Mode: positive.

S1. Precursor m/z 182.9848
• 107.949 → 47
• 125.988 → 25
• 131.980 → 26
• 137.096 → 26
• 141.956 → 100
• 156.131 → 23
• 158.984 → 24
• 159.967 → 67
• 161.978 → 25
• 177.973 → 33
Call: Likely inorganic or metal-containing ion. A better scan would help confirm this. Observed at 0.8 min.

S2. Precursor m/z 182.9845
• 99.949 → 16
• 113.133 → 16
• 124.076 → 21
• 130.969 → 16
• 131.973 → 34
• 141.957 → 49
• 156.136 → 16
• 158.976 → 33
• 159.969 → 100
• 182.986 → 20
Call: Likely inorganic or metal-containing ion. A better scan would help confirm this. Observed at 0.8 min.

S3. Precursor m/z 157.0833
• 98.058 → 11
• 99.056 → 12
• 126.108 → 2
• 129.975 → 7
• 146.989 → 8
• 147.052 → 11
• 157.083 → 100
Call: Tentative composition C6H14NaO3+. This ion alone may not settle the call. Observed at 0.9 min.

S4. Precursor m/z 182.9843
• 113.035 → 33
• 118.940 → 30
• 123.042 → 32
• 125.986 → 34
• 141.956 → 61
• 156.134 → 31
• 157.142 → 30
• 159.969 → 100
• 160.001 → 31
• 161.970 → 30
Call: Likely inorganic or metal-containing ion. A better scan would help confirm this. Observed at 0.9 min.

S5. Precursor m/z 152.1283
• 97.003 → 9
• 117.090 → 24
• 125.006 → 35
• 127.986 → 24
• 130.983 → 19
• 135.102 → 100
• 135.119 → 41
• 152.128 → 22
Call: C6H18NO3+; most likely C6H14O3 as [M+NH4]+. No structure assigned. A better scan would help confirm this. Observed at 1.0 min.
Assigned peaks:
117.090 C6H13O2+
135.102 C6H15O3+
152.128 C6H18NO3+ precursor
Structure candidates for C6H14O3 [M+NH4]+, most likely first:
12% 1,1'-oxydi-2-propanol, CC(O)COCC(C)O
9% 2-(2-Ethoxyethoxy)ethanol, CCOCCOCCO
79% not listed

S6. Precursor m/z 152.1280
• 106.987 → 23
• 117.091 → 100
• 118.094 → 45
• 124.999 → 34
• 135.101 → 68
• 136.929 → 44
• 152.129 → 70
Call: C6H18NO3+; most likely C6H14O3 as [M+NH4]+. No structure assigned. A better scan would help confirm this. Observed at 1.0 min.
Assigned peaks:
117.091 C6H13O2+
135.101 C6H15O3+
152.129 C6H18NO3+ precursor
Structure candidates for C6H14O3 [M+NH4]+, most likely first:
12% 1,1'-oxydi-2-propanol, CC(O)COCC(C)O
9% 2-(2-Ethoxyethoxy)ethanol, CCOCCOCCO
79% not listed

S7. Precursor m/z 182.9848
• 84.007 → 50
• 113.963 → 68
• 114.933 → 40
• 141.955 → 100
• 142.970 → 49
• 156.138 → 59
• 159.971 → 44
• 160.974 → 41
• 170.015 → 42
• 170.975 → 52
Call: Likely inorganic or metal-containing ion. A better scan would help confirm this. Observed at 1.0 min.

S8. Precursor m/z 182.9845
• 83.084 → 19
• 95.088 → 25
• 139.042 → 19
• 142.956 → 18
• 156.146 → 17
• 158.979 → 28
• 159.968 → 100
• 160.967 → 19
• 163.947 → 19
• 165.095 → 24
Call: Likely inorganic or metal-containing ion. A better scan would help confirm this. Observed at 1.0 min.

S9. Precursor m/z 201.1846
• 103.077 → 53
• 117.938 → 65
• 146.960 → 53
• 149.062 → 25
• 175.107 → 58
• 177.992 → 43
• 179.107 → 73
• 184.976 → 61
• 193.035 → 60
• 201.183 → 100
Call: Tentative composition C12H25O2+. A better scan would help confirm this. Much of the strong signal is not assigned to this ion. Observed at 1.2 min.

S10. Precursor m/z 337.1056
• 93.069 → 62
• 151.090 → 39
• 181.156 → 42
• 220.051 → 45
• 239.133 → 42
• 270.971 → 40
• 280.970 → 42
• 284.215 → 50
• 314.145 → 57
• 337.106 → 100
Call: The ion is C18H18NaO5+. This ion alone may not settle the call. Much of the strong signal is not assigned to this ion. Observed at 1.2 min.

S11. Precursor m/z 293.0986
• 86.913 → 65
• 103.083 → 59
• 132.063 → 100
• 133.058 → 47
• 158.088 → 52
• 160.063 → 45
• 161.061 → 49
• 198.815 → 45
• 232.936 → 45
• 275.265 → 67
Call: Tentative composition C10H17N2O8+. Observed at 1.3 min.

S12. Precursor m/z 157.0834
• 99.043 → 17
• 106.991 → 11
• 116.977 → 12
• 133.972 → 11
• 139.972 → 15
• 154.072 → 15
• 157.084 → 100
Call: The ion is C6H14NaO3+. This ion alone may not settle the call. Observed at 1.4 min.

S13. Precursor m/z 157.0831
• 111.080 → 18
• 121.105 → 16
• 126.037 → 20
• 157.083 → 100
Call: The ion is C6H14NaO3+. This ion alone may not settle the call. Observed at 1.4 min.

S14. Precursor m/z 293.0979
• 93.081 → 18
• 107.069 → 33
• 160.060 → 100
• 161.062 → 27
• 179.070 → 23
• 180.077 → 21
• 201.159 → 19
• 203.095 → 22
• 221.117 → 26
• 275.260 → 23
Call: [M+H]+ of C10H16N2O8; best candidate, uncertain: EDTA, O=C(O)CN(CCN(CC(=O)O)CC(=O)O)CC(=O)O. Much of the strong signal is not assigned to this ion. Observed at 1.5 min.

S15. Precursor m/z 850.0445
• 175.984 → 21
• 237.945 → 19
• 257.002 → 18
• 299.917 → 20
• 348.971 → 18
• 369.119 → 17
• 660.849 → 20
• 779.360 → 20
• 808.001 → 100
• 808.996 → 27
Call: Neutral losses: C3H6 to 808.001. Observed at 1.5 min.

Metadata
Species named by the depositors: Homo sapiens
Instrument: maXis
Method: UPLC-Q-TOF maXis positive mode
Material: personal beauty product
Study: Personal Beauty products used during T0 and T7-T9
